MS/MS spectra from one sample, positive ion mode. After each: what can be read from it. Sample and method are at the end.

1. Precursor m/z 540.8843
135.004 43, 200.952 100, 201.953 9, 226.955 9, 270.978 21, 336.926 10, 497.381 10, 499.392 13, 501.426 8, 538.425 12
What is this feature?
Reads as inorganic or metal-containing ion. A better scan would help confirm this. tR 631 s.

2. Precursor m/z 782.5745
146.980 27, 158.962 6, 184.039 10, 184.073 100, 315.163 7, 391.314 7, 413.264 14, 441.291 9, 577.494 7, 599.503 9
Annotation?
Likely the lipid PC 36:4 (C44H80NO8P, [M+H]+). A better scan would help confirm this. tR 503 s.
Annotated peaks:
184.039 C11H6NO2+
184.073 C5H15NO4P+
577.494 C33H70O5P+
599.503 C39H67O4+

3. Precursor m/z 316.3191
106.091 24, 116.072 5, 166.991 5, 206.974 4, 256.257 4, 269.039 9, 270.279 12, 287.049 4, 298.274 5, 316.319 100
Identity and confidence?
Tentative composition C19H42NO2+. A better scan would help confirm this. tR 314 s.

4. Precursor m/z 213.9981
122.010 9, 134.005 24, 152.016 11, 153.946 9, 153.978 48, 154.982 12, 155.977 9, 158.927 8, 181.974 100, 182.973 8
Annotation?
[M+H]+ of C8H7NO2S2; best candidate, uncertain: methyl 1,3-benzothiazole-2-sulfinate, COS(=O)c1nc2ccccc2s1. tR 252 s.
Annotated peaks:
134.005 C7H4NS+ (loss of CH4O2S)
152.016 C7H6NOS+ (loss of CH2OS)
153.978 C6H4NS2+ (loss of C2H4O2)
181.974 C7H4NOS2+ (loss of CH4O)
Ranked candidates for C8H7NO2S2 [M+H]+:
methyl 1,3-benzothiazole-2-sulfinate, COS(=O)c1nc2ccccc2s1: 0.60
COC(=O)c1ccsc1N=CC=S: 0.04
not listed: 0.36

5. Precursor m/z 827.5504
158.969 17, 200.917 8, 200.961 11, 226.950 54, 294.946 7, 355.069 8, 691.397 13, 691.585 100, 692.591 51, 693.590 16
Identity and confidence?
Tentative composition C47H81NaO8P+. This ion alone may not settle the call. tR 686 s.

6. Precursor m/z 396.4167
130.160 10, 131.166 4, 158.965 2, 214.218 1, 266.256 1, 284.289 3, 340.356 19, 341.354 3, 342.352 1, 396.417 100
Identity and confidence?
Tentative composition C26H54NO+. A better scan would help confirm this. tR 560 s.
Annotated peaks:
130.160 C8H20N+
214.218 C13H28NO+
340.356 C22H46NO+ (loss of C4H8)
396.417 precursor
Ranked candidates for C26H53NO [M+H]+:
N,N-dibutyloctadecanamide, CCCCCCCCCCCCCCCCCC(=O)N(CCCC)CCCC: 0.31
N,N-bis(2-methylpropyl)octadecanamide, CCCCCCCCCCCCCCCCCC(=O)N(CC(C)C)CC(C)C: 0.10
16-methyl-N-octylheptadecanamide, CCCCCCCCNC(=O)CCCCCCCCCCCCCCC(C)C: 0.03
not listed: 0.56

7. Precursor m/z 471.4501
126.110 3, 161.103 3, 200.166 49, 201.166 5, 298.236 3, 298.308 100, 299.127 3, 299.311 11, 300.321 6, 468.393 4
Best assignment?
Tentative formulas, best first: C28H59N2O3+ (score 0.40, explains 48%). tR 402 s.

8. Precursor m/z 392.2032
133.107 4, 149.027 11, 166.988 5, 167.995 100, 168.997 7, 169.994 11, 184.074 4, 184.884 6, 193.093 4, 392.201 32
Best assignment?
Likely formula C22H33NOS2 ([M+H]+, ion C22H34NOS2+). tR 519 s.
Annotated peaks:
167.995 C7H6NS2+
Ranked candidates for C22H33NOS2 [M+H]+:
CCCCCCCCCCCCCCC(=O)Sc1nc2ccccc2s1 (in silico): 0.14
not listed: 0.86

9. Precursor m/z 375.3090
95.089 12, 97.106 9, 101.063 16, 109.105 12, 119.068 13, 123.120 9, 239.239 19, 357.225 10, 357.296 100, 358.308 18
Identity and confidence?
Tentative composition C21H43O5+. This ion alone may not settle the call. tR 414 s.

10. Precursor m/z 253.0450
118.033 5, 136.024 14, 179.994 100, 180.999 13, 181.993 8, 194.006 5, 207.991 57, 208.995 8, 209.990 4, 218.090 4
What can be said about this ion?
[M+H]+ of C11H12N2OS2; best candidate, uncertain: 2-(1,3-benzothiazol-2-ylsulfanyl)-N,N-dimethylacetamide, CN(C)C(=O)CSc1nc2ccccc2s1. Likely class: Benzothiazoles. tR 254 s.
Annotated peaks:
118.033 C4H8NOS+
179.994 C8H6NS2+ (loss of C3H7NO)
Ranked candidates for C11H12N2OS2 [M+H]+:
2-(1,3-benzothiazol-2-ylsulfanyl)-N,N-dimethylacetamide, CN(C)C(=O)CSc1nc2ccccc2s1: 0.59
not listed: 0.41

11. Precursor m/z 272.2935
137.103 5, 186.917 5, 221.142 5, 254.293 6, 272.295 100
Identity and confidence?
The ion is C17H38NO+. A better scan would help confirm this. tR 318 s.

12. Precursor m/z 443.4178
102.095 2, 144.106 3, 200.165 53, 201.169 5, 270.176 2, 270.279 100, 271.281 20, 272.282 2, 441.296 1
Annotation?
Tentative formulas, best first: C26H55N2O3+ (score 0.31, explains 60%). tR 377 s.

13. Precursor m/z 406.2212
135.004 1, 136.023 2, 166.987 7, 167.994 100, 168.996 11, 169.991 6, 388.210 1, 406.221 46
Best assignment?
Tentative composition C23H36NOS2+. tR 530 s.
Annotated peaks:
167.994 C7H6NS2+
406.221 precursor
Ranked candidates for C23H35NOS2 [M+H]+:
CCCCCCCCCCCCCCCC(=O)Sc1nc2ccccc2s1 (in silico): 0.15
not listed: 0.85

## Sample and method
Source given for the study: animalia
Instrument: maXis
Preparation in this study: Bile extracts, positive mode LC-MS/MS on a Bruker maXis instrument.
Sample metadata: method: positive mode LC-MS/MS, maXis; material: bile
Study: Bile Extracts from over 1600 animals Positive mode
Tags: Bile Acids, Animals, Bile Salts
